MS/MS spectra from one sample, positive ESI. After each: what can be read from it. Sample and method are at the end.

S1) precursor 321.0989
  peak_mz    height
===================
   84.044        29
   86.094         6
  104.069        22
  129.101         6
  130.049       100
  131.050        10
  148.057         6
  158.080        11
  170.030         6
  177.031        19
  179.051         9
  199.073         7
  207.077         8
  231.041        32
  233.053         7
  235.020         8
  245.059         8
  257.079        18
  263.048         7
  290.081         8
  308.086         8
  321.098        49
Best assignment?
Small ions: 130.049 C5H8NO3+, 104.069 C4H10NO2+, 84.044 C4H6NO+. tR 193 s.

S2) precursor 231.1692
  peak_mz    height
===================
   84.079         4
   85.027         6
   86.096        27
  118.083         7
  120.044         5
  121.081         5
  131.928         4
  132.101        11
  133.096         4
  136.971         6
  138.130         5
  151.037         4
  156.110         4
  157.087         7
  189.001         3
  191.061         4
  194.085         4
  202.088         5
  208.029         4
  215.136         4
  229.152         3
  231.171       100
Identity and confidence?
Small ions: 133.096 C5H13N2O2+, 86.096 C5H12N+. Tentative formulas, best first: C11H23N2O3+, score 0.18. tR 193 s.

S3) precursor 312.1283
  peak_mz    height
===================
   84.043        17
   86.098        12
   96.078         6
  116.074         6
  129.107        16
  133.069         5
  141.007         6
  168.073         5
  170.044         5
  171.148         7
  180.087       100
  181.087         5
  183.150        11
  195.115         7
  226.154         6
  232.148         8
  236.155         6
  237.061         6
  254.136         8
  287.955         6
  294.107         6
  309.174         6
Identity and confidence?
Ion formula probably C11H22NO9+. Estimated probability 0.68. tR 195 s.
Assigned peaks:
237.061 C8H13O8+
180.087 C6H14NO5+
170.044 C7H8NO4+
84.043 C4H6NO+

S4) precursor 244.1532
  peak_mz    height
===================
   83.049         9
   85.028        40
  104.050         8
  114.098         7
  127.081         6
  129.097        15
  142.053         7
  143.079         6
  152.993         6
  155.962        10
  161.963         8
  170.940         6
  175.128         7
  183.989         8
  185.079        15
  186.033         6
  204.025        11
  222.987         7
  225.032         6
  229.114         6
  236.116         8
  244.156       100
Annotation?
Precursor loses C3H9N to 185.079. Small ions: 85.028 C4H5O2+. tR 196 s.

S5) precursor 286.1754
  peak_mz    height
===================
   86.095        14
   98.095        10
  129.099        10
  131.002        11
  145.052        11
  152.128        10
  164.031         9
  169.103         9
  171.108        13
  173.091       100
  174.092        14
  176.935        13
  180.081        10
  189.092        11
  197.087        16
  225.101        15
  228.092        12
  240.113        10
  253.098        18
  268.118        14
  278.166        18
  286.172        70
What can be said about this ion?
Small ions: 98.095 C6H12N+, 86.095 C5H12N+. tR 197 s.

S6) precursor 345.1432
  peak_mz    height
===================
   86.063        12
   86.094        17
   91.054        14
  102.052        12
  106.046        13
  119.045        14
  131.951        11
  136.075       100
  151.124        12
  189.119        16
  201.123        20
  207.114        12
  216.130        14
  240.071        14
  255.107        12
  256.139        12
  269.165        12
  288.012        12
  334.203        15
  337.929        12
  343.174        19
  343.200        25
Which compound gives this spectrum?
Tentatively Tyr-Tyr, NC(Cc1ccc(O)cc1)C(=O)NC(Cc1ccc(O)cc1)C(=O)O or a related isomer (C18H20N2O5, [M+H]+). tR 197 s.

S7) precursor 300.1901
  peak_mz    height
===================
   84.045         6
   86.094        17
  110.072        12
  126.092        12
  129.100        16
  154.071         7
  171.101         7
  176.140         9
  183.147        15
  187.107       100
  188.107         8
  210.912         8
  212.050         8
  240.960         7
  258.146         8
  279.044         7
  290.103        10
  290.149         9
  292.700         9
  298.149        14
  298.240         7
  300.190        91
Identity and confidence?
Likely formula C14H25N3O4 ([M+H]+, ion C14H26N3O4+). Estimated probability 0.80. tR 198 s.
Chance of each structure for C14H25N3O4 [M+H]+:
Ile-Pro-Ala, CCC(C)C(N)C(=O)N1CCCC1C(=O)NC(C)C(=O)O, p=0.32
Leu-Pro-Ala, CC(C)CC(N)C(=O)N1CCCC1C(=O)NC(C)C(=O)O, p=0.15
other, p=0.53
Assigned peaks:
300.190 precursor
187.107 C8H15N2O3+
183.147 C10H19N2O+
171.101 C9H15O3+
84.045 C4H6NO+

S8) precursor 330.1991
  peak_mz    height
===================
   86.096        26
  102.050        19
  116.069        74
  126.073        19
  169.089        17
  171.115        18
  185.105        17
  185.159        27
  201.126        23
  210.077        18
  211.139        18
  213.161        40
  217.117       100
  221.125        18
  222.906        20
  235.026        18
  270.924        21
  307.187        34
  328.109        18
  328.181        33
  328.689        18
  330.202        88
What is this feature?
Ion formula probably C15H28N3O5+. A better scan would help confirm this. tR 200 s.

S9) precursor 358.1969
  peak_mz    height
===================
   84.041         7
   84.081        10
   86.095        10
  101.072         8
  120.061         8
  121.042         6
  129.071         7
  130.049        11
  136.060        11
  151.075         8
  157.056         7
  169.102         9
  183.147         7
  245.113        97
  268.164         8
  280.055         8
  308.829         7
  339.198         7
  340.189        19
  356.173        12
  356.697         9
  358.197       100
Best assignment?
Likely formula C16H27N3O6 ([M+H]+, ion C16H28N3O6+). Estimated probability 0.75. tR 202 s.
Chance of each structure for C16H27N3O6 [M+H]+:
Ile-Pro-Glu, CCC(C)C(N)C(=O)N1CCCC1C(=O)NC(CCC(=O)O)C(=O)O, p=0.14
Leu-Pro-Glu, CC(C)CC(N)C(=O)N1CCCC1C(=O)NC(CCC(=O)O)C(=O)O, p=0.12
CCC(C)C(N)C(=O)N1CCCC1C(=O)NC(C(=O)O)C(C)C(=O)O (in silico), p=0.04
CCC(C)C(N)C(=O)N1CCCC1C(=O)NC(CC(=O)O)C(=O)OC (in silico), p=0.03
other, p=0.67
Assigned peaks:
358.197 precursor
268.164 C13H22N3O3+
245.113 C10H17N2O5+
151.075 C9H11O2+
136.060 C4H10NO4+
130.049 C5H8NO3+
86.095 C5H12N+
84.081 C5H10N+

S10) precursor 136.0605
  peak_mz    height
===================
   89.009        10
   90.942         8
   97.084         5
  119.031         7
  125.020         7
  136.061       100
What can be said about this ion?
Ion formula probably C4H10NO4+. tR 207 s.

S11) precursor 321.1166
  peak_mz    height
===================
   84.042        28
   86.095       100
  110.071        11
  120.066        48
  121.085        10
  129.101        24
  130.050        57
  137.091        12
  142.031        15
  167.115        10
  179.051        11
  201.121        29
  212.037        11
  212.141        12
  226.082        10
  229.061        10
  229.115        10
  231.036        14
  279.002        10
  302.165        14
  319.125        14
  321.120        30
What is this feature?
Small ions: 130.050 C5H8NO3+, 121.085 C5H13O3+, 86.095 C5H12N+. tR 210 s.

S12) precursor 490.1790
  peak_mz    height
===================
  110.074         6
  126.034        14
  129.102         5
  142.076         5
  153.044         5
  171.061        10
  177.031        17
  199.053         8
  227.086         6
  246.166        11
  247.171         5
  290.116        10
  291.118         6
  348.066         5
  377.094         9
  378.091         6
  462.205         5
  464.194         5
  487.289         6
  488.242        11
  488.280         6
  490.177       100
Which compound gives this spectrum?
No confident match or formula. tR 211 s.

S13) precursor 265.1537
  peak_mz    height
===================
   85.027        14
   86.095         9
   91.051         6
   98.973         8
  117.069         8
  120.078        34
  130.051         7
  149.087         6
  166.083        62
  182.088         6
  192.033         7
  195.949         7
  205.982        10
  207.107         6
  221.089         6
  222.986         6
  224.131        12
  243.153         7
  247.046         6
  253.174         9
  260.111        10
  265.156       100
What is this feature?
Small ions: 117.069 C9H9+, 86.095 C5H12N+. tR 218 s.

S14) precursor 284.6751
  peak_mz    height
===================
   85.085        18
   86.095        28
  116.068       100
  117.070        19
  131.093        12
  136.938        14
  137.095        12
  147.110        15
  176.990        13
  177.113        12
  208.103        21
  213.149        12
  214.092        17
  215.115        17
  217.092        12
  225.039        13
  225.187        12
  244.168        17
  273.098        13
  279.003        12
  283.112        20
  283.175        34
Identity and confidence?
No confident match or formula. tR 218 s.

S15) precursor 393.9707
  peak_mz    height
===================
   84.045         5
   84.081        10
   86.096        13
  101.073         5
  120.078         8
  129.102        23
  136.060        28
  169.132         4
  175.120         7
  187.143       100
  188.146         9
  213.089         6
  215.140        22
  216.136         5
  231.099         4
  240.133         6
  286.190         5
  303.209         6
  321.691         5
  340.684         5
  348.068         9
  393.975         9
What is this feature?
Small ions: 86.096 C5H12N+, 84.081 C5H10N+. tR 219 s.

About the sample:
Organism or sample type: Mus musculus
Acquired on: maXis
This injection: health: autism spectrum disorder model
Data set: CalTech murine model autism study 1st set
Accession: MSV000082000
